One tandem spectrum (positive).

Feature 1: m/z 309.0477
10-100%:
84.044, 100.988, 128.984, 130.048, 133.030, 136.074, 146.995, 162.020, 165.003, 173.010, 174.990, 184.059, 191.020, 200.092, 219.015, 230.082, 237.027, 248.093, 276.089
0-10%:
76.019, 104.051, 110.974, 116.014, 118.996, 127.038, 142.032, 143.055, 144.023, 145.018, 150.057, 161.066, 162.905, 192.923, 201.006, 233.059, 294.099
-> Probably not a sample metabolite as such: calcium adduct ion, CaC9H17O9+. This scan alone may not settle the call. Retention time: 19 s.

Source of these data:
Sample origin: Homo sapiens
Mass spectrometer: maXis
Study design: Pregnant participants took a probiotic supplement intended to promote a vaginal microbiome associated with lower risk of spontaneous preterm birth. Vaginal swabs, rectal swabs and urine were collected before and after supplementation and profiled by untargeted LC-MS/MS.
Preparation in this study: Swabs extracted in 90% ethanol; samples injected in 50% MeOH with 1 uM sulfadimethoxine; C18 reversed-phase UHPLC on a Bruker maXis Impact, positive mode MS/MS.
Clinical group: pregnant
Material: vaginal swab
Method: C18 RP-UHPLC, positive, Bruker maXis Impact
Treatment: before probiotic supplement
Title: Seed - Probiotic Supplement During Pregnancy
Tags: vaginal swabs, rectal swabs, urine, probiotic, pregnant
